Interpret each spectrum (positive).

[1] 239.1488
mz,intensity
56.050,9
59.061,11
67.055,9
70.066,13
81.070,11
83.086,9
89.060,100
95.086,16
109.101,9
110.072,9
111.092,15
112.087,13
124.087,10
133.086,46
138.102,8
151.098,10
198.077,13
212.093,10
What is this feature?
Small ions: 138.102 C7H12N3+, 133.086 C6H13O3+, 124.087 C6H10N3+, 112.087 C5H10N3+, 111.092 C6H11N2+, 110.072 C5H8N3+, 89.060 C4H9O2+, 83.086 C6H11+, 81.070 C6H9+, 70.066 C4H8N+, 67.055 C5H7+, 59.061 C2H7N2+, 56.050 C3H6N+. Commonly read as 133.086 (polyethylene glycol unit), 89.060 (polyethylene glycol unit), though other structures fit. tR 10.1 min.

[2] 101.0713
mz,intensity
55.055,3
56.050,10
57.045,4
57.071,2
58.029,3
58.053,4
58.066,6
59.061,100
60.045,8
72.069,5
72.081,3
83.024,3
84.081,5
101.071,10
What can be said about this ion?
Likely formula C4H8N2O ([M+H]+, ion C4H9N2O+). tR 10.4 min.
Annotated peaks: m/z 56.050 C3H6N+ (loss of CH3NO) | m/z 57.045 C2H5N2+ (loss of C2H4O) | m/z 58.066 C3H8N+ (loss of HNCO) | m/z 59.061 C2H7N2+ (loss of C2H2O) | m/z 60.045 C2H6NO+ (loss of C2H3N) | m/z 101.071 C4H9N2O+ (precursor)

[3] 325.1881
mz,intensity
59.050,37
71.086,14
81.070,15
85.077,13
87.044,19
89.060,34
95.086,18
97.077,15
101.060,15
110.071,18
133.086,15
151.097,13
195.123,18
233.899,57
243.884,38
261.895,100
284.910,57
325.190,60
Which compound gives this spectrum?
Best ion formula, uncertain: C16H21N8+. This ion alone may not settle the call. tR 10.0 min.

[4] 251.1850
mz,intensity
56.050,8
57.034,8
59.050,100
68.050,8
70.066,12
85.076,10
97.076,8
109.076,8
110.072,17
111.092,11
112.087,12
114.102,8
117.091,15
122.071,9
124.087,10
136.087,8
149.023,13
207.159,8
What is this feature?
Small ions: 136.087 C7H10N3+, 124.087 C6H10N3+, 122.071 C6H8N3+, 114.102 C5H12N3+, 112.087 C5H10N3+, 111.092 C6H11N2+, 109.076 C6H9N2+, 97.076 C5H9N2+, 85.076 C4H9N2+, 70.066 C4H8N+, 68.050 C4H6N+, 59.050 C3H7O+, 56.050 C3H6N+. tR 10.1 min.

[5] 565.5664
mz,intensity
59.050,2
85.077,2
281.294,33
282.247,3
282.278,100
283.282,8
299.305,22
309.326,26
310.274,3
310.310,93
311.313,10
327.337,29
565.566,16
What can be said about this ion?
[M+H]+ of C36H72N2O2; probably N-[2-(hexadecanoylamino)ethyl]octadecanamide, CCCCCCCCCCCCCCCCCC(=O)NCCNC(=O)CCCCCCCCCCCCCCC or a near isomer. Likely class: Fatty Acyls. tR 10.0 min.
Annotated peaks: m/z 281.294 C18H37N2+ | m/z 282.278 C18H36NO+ | m/z 299.305 C18H39N2O+ | m/z 309.326 C20H41N2+ | m/z 310.310 C20H40NO+ | m/z 327.337 C20H43N2O+ | m/z 565.566 C36H73N2O2+ (precursor)
Structure candidates for C36H72N2O2 [M+H]+, most likely first: N-[2-(hexadecanoylamino)ethyl]octadecanamide, CCCCCCCCCCCCCCCCCC(=O)NCCNC(=O)CCCCCCCCCCCCCCC: 0.73 | none of these: 0.27

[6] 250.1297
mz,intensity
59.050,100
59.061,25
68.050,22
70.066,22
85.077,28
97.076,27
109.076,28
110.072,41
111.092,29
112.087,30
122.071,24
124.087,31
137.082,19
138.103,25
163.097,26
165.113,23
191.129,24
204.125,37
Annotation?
Best ion formula, uncertain: C11H16N5O2+. tR 10.2 min.
Annotated peaks: m/z 59.050 C3H7O+ (loss of C8H9N5O) | m/z 59.061 C2H7N2+ (loss of C9H9N3O2) | m/z 68.050 C4H6N+ (loss of C7H10N4O2) | m/z 70.066 C4H8N+ (loss of C7H8N4O2) | m/z 85.077 C4H9N2+ (loss of C7H7N3O2) | m/z 97.076 C5H9N2+ (loss of C6H7N3O2) | m/z 109.076 C6H9N2+ (loss of C5H7N3O2) | m/z 110.072 C5H8N3+ (loss of C6H8N2O2) | m/z 111.092 C6H11N2+ (loss of C5H5N3O2) | m/z 112.087 C5H10N3+ (loss of C6H6N2O2) | m/z 122.071 C6H8N3+ (loss of C5H8N2O2) | m/z 124.087 C6H10N3+ (loss of C5H6N2O2) | m/z 137.082 C6H9N4+ (loss of C5H7NO2) | m/z 138.103 C7H12N3+ (loss of C4H4N2O2) | m/z 163.097 C8H11N4+ (loss of C3H5NO2) | m/z 165.113 C8H13N4+ (loss of C3H3NO2) | m/z 191.129 C10H15N4+ (loss of CHNO2) | m/z 204.125 C10H14N5+ (loss of CH2O2)
Structure candidates for C11H15N5O2 [M+H]+, most likely first: O=C(O)C(Cc1cnc[nH]1)NCCc1cnc[nH]1 (in silico): 0.15 | none of these: 0.85

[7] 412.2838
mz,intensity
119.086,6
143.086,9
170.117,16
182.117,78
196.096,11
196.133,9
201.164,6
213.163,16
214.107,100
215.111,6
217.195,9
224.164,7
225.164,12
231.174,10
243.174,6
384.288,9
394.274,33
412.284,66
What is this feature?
Ion formula C26H38NO3+; adduct and structure open. Likely class: Prenol lipids. tR 10.1 min.
Annotated peaks: m/z 119.086 C9H11+ | m/z 143.086 C11H11+ | m/z 170.117 C9H16NO2+ | m/z 182.117 C10H16NO2+ | m/z 196.096 C10H14NO3+ | m/z 196.133 C11H18NO2+ | m/z 201.164 C15H21+ | m/z 213.163 C16H21+ (loss of C10H17NO3) | m/z 217.195 C16H25+ (loss of C10H13NO3) | m/z 225.164 C17H21+ (loss of C9H17NO3) | m/z 231.174 C16H23O+ (loss of C10H15NO2) | m/z 243.174 C17H23O+ (loss of C9H15NO2) | m/z 394.274 C26H36NO2+ (loss of H2O) | m/z 412.284 C26H38NO3+ (precursor)

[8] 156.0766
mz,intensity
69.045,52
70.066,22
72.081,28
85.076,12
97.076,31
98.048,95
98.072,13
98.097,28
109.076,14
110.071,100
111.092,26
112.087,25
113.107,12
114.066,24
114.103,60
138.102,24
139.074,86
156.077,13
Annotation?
Likely formula C6H9N3O2 ([M+H]+, ion C6H10N3O2+). tR 10.2 min.
Annotated peaks: m/z 69.045 C3H5N2+ (loss of C3H5NO2) | m/z 70.066 C4H8N+ (loss of C2H2N2O2) | m/z 72.081 C4H10N+ (loss of C2N2O2) | m/z 85.076 C4H9N2+ (loss of C2HNO2) | m/z 97.076 C5H9N2+ (loss of CHNO2) | m/z 98.072 C4H8N3+ (loss of C2H2O2) | m/z 110.071 C5H8N3+ (loss of CH2O2) | m/z 112.087 C5H10N3+ (loss of CO2) | m/z 114.066 C4H8N3O+ (loss of C2H2O) | m/z 139.074 C6H9N3O+• | m/z 156.077 C6H10N3O2+ (precursor)
Structure candidates for C6H9N3O2 [M+H]+, most likely first: histidine, NC(Cc1c[nH]cn1)C(=O)O: 0.22 | none of these: 0.78

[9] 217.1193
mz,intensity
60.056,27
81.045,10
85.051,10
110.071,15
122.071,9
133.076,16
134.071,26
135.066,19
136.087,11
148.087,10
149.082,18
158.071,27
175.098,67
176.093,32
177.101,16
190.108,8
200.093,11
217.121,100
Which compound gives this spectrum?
Best ion formula, uncertain: C10H13N6+. tR 10.0 min.
Annotated peaks: m/z 81.045 C4H5N2+ (loss of C6H8N4) | m/z 110.071 C5H8N3+ (loss of C5H5N3) | m/z 122.071 C6H8N3+ (loss of C4H5N3) | m/z 133.076 C8H9N2+ (loss of C2H4N4) | m/z 134.071 C7H8N3+ (loss of C3H5N3) | m/z 135.066 C6H7N4+ (loss of C4H6N2) | m/z 136.087 C7H10N3+ (loss of C3H3N3) | m/z 148.087 C8H10N3+ (loss of C2H3N3) | m/z 149.082 C7H9N4+ (loss of C3H4N2) | m/z 158.071 C9H8N3+ (loss of CH5N3) | m/z 175.098 C9H11N4+ (loss of CH2N2) | m/z 176.093 C8H10N5+ (loss of C2H3N) | m/z 200.093 C10H10N5+ (loss of NH3) | m/z 217.121 C10H13N6+ (precursor)

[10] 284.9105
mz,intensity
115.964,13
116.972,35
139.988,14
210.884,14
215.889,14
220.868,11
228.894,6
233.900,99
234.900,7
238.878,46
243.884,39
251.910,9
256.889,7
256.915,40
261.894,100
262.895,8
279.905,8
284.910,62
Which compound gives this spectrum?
Reads as inorganic or metal-containing ion. This scan alone may not settle the call. tR 10.3 min.

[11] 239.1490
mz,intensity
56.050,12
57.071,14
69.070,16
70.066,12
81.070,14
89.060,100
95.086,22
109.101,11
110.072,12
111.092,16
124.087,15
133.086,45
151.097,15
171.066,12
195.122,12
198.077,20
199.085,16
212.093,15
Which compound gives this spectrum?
Small ions: 133.086 C6H13O3+, 124.087 C6H10N3+, 111.092 C6H11N2+, 110.072 C5H8N3+, 89.060 C4H9O2+, 70.066 C4H8N+, 57.071 C4H9+, 56.050 C3H6N+. Commonly read as 133.086 (polyethylene glycol unit), 89.060 (polyethylene glycol unit), though other structures fit. tR 10.4 min.

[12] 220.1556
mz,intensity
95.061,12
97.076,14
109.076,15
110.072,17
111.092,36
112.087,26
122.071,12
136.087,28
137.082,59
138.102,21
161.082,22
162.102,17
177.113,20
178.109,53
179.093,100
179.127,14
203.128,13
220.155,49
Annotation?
Best ion formula, uncertain: C11H18N5+. tR 10.2 min.
Annotated peaks: m/z 95.061 C5H7N2+ (loss of C6H11N3) | m/z 97.076 C5H9N2+ (loss of C6H9N3) | m/z 109.076 C6H9N2+ (loss of C5H9N3) | m/z 110.072 C5H8N3+ (loss of C6H10N2) | m/z 111.092 C6H11N2+ (loss of C5H7N3) | m/z 112.087 C5H10N3+ (loss of C6H8N2) | m/z 122.071 C6H8N3+ (loss of C5H10N2) | m/z 136.087 C7H10N3+ (loss of C4H8N2) | m/z 137.082 C6H9N4+ (loss of C5H9N) | m/z 138.102 C7H12N3+ (loss of C4H6N2) | m/z 161.082 C8H9N4+ (loss of C3H9N) | m/z 162.102 C9H12N3+ (loss of C2H6N2) | m/z 178.109 C8H12N5+ (loss of C3H6) | m/z 220.155 C11H18N5+ (precursor)

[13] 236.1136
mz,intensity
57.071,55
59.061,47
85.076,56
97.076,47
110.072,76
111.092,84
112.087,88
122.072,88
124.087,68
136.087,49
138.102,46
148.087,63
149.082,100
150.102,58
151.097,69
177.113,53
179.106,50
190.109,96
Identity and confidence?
Neutral losses: CH2O2 to 190.109. Small ions: 148.087 C8H10N3+, 138.102 C7H12N3+, 136.087 C7H10N3+, 124.087 C6H10N3+, 122.072 C6H8N3+, 112.087 C5H10N3+, 111.092 C6H11N2+, 110.072 C5H8N3+, 97.076 C5H9N2+, 85.076 C4H9N2+, 59.061 C2H7N2+, 57.071 C4H9+. Commonly read as 110.072 (histidine immonium), though other structures fit. Formula candidates: C10H14N5O2+, score 0.50. tR 10.0 min.

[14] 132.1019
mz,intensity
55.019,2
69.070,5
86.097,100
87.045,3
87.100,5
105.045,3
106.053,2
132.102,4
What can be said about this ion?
[M+H]+ of C6H13NO2; a weak lead is Leucine, CC(C)CC(N)C(=O)O or something close to it. tR 10.3 min.
Annotated peaks: m/z 69.070 C5H9+ (loss of CH5NO2) | m/z 86.097 C5H12N+ (loss of CH2O2) | m/z 132.102 C6H14NO2+ (precursor)
Structure candidates for C6H13NO2 [M+H]+, most likely first: Leucine, CC(C)CC(N)C(=O)O: 0.52 | Isoleucine, CCC(C)C(N)C(=O)O: 0.05 | none of these: 0.43

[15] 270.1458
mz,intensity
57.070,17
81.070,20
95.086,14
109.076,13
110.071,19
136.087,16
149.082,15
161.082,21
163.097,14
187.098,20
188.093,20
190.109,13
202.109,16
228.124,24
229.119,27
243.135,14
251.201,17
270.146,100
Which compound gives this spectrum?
Neutral losses: HCN to 243.135. Small ions: 136.087 C7H10N3+, 110.071 C5H8N3+, 109.076 C6H9N2+, 95.086 C7H11+, 81.070 C6H9+, 57.070 C4H9+. Commonly read as 110.071 (histidine immonium), though other structures fit. Formula candidates: C13H16N7+, score 0.39. tR 10.0 min.

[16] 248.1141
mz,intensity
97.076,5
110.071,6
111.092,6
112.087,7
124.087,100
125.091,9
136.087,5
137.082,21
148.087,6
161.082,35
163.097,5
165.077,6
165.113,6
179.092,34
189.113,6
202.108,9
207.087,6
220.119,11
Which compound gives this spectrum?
Best ion formula, uncertain: C11H14N5O2+. tR 10.3 min.
Annotated peaks: m/z 97.076 C5H9N2+ (loss of C6H5N3O2) | m/z 110.071 C5H8N3+ (loss of C6H6N2O2) | m/z 111.092 C6H11N2+ (loss of C5H3N3O2) | m/z 112.087 C5H10N3+ (loss of C6H4N2O2) | m/z 124.087 C6H10N3+ (loss of C5H4N2O2) | m/z 136.087 C7H10N3+ (loss of C4H4N2O2) | m/z 137.082 C6H9N4+ (loss of C5H5NO2) | m/z 148.087 C8H10N3+ (loss of C3H4N2O2) | m/z 161.082 C8H9N4+ (loss of C3H5NO2) | m/z 163.097 C8H11N4+ (loss of C3H3NO2) | m/z 165.077 C7H9N4O+ (loss of C4H5NO) | m/z 165.113 C8H13N4+ (loss of C3HNO2) | m/z 179.092 C8H11N4O+ (loss of C3H3NO) | m/z 189.113 C10H13N4+ (loss of CHNO2) | m/z 202.108 C10H12N5+ (loss of CH2O2) | m/z 220.119 C10H14N5O+ (loss of CO)

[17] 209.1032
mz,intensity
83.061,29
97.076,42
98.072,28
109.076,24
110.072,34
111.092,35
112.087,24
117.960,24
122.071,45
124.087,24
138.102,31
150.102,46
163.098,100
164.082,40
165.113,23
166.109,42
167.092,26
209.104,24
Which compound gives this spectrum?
Best ion formula, uncertain: C9H13N4O2+. tR 10.1 min.
Annotated peaks: m/z 83.061 C4H7N2+ (loss of C5H6N2O2) | m/z 97.076 C5H9N2+ (loss of C4H4N2O2) | m/z 98.072 C4H8N3+ (loss of C5H5NO2) | m/z 109.076 C6H9N2+ (loss of C3H4N2O2) | m/z 110.072 C5H8N3+ (loss of C4H5NO2) | m/z 111.092 C6H11N2+ (loss of C3H2N2O2) | m/z 112.087 C5H10N3+ (loss of C4H3NO2) | m/z 122.071 C6H8N3+ (loss of C3H5NO2) | m/z 124.087 C6H10N3+ (loss of C3H3NO2) | m/z 138.102 C7H12N3+ (loss of C2HNO2) | m/z 150.102 C8H12N3+ (loss of CHNO2) | m/z 163.098 C8H11N4+ (loss of CH2O2) | m/z 164.082 C8H10N3O+ (loss of CH3NO) | m/z 165.113 C8H13N4+ (loss of CO2) | m/z 167.092 C7H11N4O+ (loss of C2H2O) | m/z 209.104 C9H13N4O2+ (precursor)

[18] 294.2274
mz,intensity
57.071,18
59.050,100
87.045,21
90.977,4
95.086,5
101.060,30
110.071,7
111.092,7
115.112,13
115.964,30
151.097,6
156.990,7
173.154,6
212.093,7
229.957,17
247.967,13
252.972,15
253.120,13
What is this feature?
Likely formula C14H28O5 ([M+NH4]+, ion C14H32NO5+). This scan alone may not settle the call. tR 10.3 min.
Annotated peaks: m/z 57.071 C4H9+ | m/z 59.050 C3H7O+ | m/z 87.045 C4H7O2+ | m/z 95.086 C7H11+ (loss of C7H21NO5) | m/z 101.060 C5H9O2+ (loss of C9H23NO3) | m/z 115.112 C7H15O+ (loss of C7H17NO4) | m/z 151.097 C6H15O4+ (loss of C8H17NO) | m/z 173.154 C10H21O2+ (loss of C4H11NO3)

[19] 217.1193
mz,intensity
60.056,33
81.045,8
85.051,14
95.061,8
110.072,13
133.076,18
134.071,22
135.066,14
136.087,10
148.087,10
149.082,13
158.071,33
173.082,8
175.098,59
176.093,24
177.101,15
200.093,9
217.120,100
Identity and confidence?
Best ion formula, uncertain: C10H13N6+. tR 10.4 min.
Annotated peaks: m/z 81.045 C4H5N2+ (loss of C6H8N4) | m/z 95.061 C5H7N2+ (loss of C5H6N4) | m/z 110.072 C5H8N3+ (loss of C5H5N3) | m/z 133.076 C8H9N2+ (loss of C2H4N4) | m/z 134.071 C7H8N3+ (loss of C3H5N3) | m/z 135.066 C6H7N4+ (loss of C4H6N2) | m/z 136.087 C7H10N3+ (loss of C3H3N3) | m/z 148.087 C8H10N3+ (loss of C2H3N3) | m/z 149.082 C7H9N4+ (loss of C3H4N2) | m/z 158.071 C9H8N3+ (loss of CH5N3) | m/z 173.082 C9H9N4+ (loss of CH4N2) | m/z 175.098 C9H11N4+ (loss of CH2N2) | m/z 176.093 C8H10N5+ (loss of C2H3N) | m/z 200.093 C10H10N5+ (loss of NH3) | m/z 217.120 C10H13N6+ (precursor)

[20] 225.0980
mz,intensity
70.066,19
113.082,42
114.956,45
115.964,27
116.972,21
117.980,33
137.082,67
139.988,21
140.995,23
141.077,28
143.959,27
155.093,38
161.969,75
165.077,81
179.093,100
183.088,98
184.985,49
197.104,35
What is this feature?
Likely formula C9H12N4O3 ([M+H]+, ion C9H13N4O3+). tR 10.1 min.
Annotated peaks: m/z 70.066 C4H8N+ (loss of C5H5N3O3) | m/z 113.082 C4H9N4+ (loss of C5H4O3) | m/z 137.082 C6H9N4+ (loss of C3H4O3) | m/z 141.077 C5H9N4O+ (loss of C4H4O2) | m/z 155.093 C6H11N4O+ (loss of C3H2O2) | m/z 165.077 C7H9N4O+ (loss of C2H4O2) | m/z 179.093 C8H11N4O+ (loss of CH2O2) | m/z 183.088 C7H11N4O2+ (loss of C2H2O) | m/z 197.104 C8H13N4O2+ (loss of CO)

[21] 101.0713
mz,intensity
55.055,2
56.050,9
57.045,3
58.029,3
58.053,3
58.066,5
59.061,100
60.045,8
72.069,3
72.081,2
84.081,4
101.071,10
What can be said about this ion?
Likely formula C4H8N2O ([M+H]+, ion C4H9N2O+). tR 10.1 min.
Annotated peaks: m/z 56.050 C3H6N+ (loss of CH3NO) | m/z 58.066 C3H8N+ (loss of HNCO) | m/z 59.061 C2H7N2+ (loss of C2H2O) | m/z 60.045 C2H6NO+ (loss of C2H3N) | m/z 101.071 C4H9N2O+ (precursor)

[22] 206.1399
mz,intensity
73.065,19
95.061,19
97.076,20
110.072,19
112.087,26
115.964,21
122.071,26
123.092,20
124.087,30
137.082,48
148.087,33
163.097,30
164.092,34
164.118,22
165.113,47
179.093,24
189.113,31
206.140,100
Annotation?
Best ion formula, uncertain: C10H16N5+. tR 10.3 min.
Annotated peaks: m/z 95.061 C5H7N2+ (loss of C5H9N3) | m/z 97.076 C5H9N2+ (loss of C5H7N3) | m/z 110.072 C5H8N3+ (loss of C5H8N2) | m/z 112.087 C5H10N3+ (loss of C5H6N2) | m/z 122.071 C6H8N3+ (loss of C4H8N2) | m/z 123.092 C7H11N2+ (loss of C3H5N3) | m/z 124.087 C6H10N3+ (loss of C4H6N2) | m/z 137.082 C6H9N4+ (loss of C4H7N) | m/z 148.087 C8H10N3+ (loss of C2H6N2) | m/z 163.097 C8H11N4+ (loss of C2H5N) | m/z 164.092 C7H10N5+ (loss of C3H6) | m/z 164.118 C9H14N3+ (loss of CH2N2) | m/z 165.113 C8H13N4+ (loss of C2H3N) | m/z 189.113 C10H13N4+ (loss of NH3) | m/z 206.140 C10H16N5+ (precursor)

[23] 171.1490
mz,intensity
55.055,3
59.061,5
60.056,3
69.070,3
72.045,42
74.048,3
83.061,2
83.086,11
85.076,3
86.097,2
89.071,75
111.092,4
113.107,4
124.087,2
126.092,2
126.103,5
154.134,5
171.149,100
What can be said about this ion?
Likely formula C9H18N2O ([M+H]+, ion C9H19N2O+). tR 10.2 min.
Annotated peaks: m/z 55.055 C4H7+ (loss of C5H12N2O) | m/z 59.061 C2H7N2+ (loss of C7H12O) | m/z 72.045 C3H6NO+ (loss of C6H13N) | m/z 83.086 C6H11+ (loss of C3H8N2O) | m/z 89.071 C3H9N2O+ (loss of C6H10) | m/z 111.092 C6H11N2+ (loss of C3H8O) | m/z 113.107 C6H13N2+ (loss of C3H6O) | m/z 171.149 C9H19N2O+ (precursor)
Structure candidates for C9H18N2O [M+H]+, most likely first: 3-Cyclohexyl-1,1-dimethylurea, CN(C)C(=O)NC1CCCCC1: 0.27 | none of these: 0.73

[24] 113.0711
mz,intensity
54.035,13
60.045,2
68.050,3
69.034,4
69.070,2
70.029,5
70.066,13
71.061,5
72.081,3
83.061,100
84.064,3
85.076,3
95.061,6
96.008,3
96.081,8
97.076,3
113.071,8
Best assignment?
Likely formula C5H8N2O ([M+H]+, ion C5H9N2O+). tR 10.3 min.
Annotated peaks: m/z 54.035 C3H4N+ (loss of C2H5NO) | m/z 69.034 C4H5O+ (loss of CH4N2) | m/z 70.029 C3H4NO+ (loss of C2H5N) | m/z 70.066 C4H8N+ (loss of HNCO) | m/z 71.061 C3H7N2+ (loss of C2H2O) | m/z 83.061 C4H7N2+ (loss of CH2O) | m/z 95.061 C5H7N2+ (loss of H2O) | m/z 113.071 C5H9N2O+ (precursor)

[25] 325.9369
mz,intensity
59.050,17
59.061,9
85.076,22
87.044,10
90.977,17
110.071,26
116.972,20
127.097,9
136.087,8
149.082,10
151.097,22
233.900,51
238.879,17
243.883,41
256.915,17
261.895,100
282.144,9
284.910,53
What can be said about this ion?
Reads as inorganic or metal-containing ion. This scan alone may not settle the call. tR 10.3 min.

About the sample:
Acquired on: Q Exactive
Run type: standard
Method: C18 positive ESI Q Exactive Plus
Title: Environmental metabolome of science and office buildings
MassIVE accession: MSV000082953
